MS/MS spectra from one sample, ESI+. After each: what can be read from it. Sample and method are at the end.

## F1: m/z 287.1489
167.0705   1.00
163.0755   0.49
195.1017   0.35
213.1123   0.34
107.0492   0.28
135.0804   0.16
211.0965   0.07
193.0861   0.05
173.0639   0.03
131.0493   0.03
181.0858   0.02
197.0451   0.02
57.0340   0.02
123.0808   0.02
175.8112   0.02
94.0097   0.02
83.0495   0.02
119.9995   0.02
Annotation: [M+H]+ of C14H22O6; best candidate, uncertain: COc1cc(CCCO)cc(OC)c1OC(CO)CO. Estimated probability 0.68. Retention 2.4 min.
Candidates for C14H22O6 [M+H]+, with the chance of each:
  COc1cc(CCCO)cc(OC)c1OC(CO)CO (0.68)
  none of these (0.32)
Peak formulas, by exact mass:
  107.0492 C7H7O+
  135.0804 C9H11O+
  167.0705 C9H11O3+
  193.0861 C11H13O3+ (C3H10O3 lost)
  195.1017 C11H15O3+ (C3H8O3 lost)
  211.0965 C11H15O4+ (C3H8O2 lost)
  213.1123 C11H17O4+ (C3H6O2 lost)

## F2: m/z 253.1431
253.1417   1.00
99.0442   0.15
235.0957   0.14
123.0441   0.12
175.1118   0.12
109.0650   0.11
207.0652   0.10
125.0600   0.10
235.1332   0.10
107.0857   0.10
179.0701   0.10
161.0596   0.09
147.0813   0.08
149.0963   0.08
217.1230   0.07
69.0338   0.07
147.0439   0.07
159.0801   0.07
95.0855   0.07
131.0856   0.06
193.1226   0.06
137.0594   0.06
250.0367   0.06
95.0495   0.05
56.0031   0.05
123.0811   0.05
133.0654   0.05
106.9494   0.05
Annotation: Mass differences fit H2O to 235.1332, 2 H2O to 217.1230, C2H4O2 to 193.1226, C6H10O4 to 107.0857. Small ions: 149.0963 C10H13O+, 131.0856 C10H11+, 125.0600 C7H9O2+, 123.0811 C8H11O+, 123.0441 C7H7O2+, 109.0650 C7H9O+, 107.0857 C8H11+, 99.0442 C5H7O2+, 95.0855 C7H11+, 95.0495 C6H7O+, 69.0338 C4H5O+. Retention 2.4 min.

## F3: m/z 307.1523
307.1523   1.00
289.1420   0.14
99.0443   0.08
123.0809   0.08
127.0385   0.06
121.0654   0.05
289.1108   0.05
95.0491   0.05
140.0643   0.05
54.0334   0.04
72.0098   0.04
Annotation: Ion formula probably C15H24NaO5+. Estimated probability 0.74. Retention 2.4 min.
Peak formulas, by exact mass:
  95.0491 C6H7O+
  99.0443 C5H7O2+
  121.0654 C8H9O+
  123.0809 C8H11O+
  127.0385 C6H7O3+
  289.1420 C15H22NaO4+ (H2O lost)
  307.1523 C15H24NaO5+ precursor

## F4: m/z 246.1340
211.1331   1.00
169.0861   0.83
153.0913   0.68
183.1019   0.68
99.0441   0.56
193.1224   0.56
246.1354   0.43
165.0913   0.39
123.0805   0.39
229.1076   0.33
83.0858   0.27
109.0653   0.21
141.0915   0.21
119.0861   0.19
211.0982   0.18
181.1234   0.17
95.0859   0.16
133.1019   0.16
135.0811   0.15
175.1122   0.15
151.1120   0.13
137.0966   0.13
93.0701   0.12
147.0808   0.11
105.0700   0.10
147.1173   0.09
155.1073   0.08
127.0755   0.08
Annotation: Likely formula C11H16O5 ([M+NH4]+, ion C11H20NO5+). Estimated probability 0.81. Retention 2.4 min.
Peak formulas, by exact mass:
  83.0858 C6H11+
  93.0701 C7H9+
  95.0859 C7H11+
  99.0441 C5H7O2+
  105.0700 C8H9+
  109.0653 C7H9O+
  119.0861 C9H11+
  123.0805 C8H11O+
  127.0755 C7H11O2+
  133.1019 C10H13+
  135.0811 C9H11O+
  137.0966 C9H13O+
  141.0915 C8H13O2+
  147.0808 C10H11O+ (CH9NO4 lost)
  151.1120 C10H15O+ (CH5NO4 lost)
  153.0913 C9H13O2+ (C2H7NO3 lost)
  155.1073 C9H15O2+ (C2H5NO3 lost)
  165.0913 C10H13O2+ (CH7NO3 lost)
  169.0861 C9H13O3+ (C2H7NO2 lost)
  183.1019 C10H15O3+ (CH5NO2 lost)
  229.1076 C11H17O5+ (NH3 lost)
  246.1354 C11H20NO5+ precursor

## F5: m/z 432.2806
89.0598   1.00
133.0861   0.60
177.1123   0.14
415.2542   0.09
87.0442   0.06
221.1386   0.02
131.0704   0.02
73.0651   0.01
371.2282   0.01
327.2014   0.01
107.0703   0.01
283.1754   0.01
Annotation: [M+NH4]+ of C18H38O10, probably Nonaethylene glycol, OCCOCCOCCOCCOCCOCCOCCOCCOCCO. Estimated probability 0.88. Retention 2.5 min.
Candidates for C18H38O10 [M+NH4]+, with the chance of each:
  Nonaethylene glycol, OCCOCCOCCOCCOCCOCCOCCOCCOCCO (0.88)
  none of these (0.12)
Peak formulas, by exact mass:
  87.0442 C4H7O2+
  89.0598 C4H9O2+
  133.0861 C6H13O3+
  177.1123 C8H17O4+
  415.2542 C18H39O10+ (NH3 lost)

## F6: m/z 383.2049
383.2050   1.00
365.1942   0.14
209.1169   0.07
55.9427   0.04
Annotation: Ion formula probably C18H32NaO7+. Estimated probability 0.52. Retention 2.5 min.
Peak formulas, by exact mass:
  209.1169 C12H17O3+
  365.1942 C18H30NaO6+ (H2O lost)
  383.2050 C18H32NaO7+ precursor

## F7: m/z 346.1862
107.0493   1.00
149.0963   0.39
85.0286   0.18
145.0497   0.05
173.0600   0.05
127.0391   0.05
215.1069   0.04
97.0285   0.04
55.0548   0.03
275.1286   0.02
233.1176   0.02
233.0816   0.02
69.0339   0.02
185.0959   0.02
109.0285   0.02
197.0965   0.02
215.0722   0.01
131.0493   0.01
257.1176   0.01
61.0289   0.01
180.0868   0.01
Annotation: Likely Rhododendrin, CC(CCc1ccc(O)cc1)OC1OC(CO)C(O)C(O)C1O or a close isomer (C16H24O7, [M+NH4]+). Estimated probability 0.70. Retention 2.5 min.
Candidates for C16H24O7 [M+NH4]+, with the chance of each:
  Rhododendrin, CC(CCc1ccc(O)cc1)OC1OC(CO)C(O)C(O)C1O (0.70)
  CC(O)CCc1ccc(OC2OC(CO)C(O)C(O)C2O)cc1 (0.06)
  none of these (0.24)
Peak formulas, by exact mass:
  85.0286 C4H5O2+
  107.0493 C7H7O+
  127.0391 C6H7O3+
  145.0497 C6H9O4+
  149.0963 C10H13O+
  173.0600 C11H9O2+

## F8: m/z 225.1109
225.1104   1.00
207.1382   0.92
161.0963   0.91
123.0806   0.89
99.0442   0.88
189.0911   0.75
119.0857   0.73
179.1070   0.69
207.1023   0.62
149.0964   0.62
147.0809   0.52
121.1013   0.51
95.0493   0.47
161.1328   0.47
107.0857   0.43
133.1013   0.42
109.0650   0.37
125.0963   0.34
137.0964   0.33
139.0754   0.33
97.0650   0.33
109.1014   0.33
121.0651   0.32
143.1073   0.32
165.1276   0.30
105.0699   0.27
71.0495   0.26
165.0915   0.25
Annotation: Ion formula probably C10H18NaO4+. The call may need more than this one scan. Estimated probability 0.60. Retention 2.5 min.
Peak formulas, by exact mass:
  71.0495 C4H7O+
  95.0493 C6H7O+
  97.0650 C6H9O+
  99.0442 C5H7O2+
  105.0699 C8H9+
  107.0857 C8H11+
  109.0650 C7H9O+
  109.1014 C8H13+
  119.0857 C9H11+
  121.0651 C8H9O+
  121.1013 C9H13+
  123.0806 C8H11O+
  125.0963 C8H13O+
  133.1013 C10H13+ (H5NaO4 lost)
  137.0964 C9H13O+ (CH5NaO3 lost)
  139.0754 C8H11O2+ (C2H7NaO2 lost)
  143.1073 C8H15O2+ (C2H3NaO2 lost)
  147.0809 C10H11O+ (H7NaO3 lost)
  149.0964 C10H13O+ (H5NaO3 lost)
  165.0915 C10H13O2+ (H5NaO2 lost)
  225.1104 C10H18NaO4+ precursor

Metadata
Source: Homo sapiens
Mass spectrometer: Q Exactive
Material: skin swab
Study: Pharm vs Control Skin study
Tags: Skin, Metabolomics, Drugs
Accession: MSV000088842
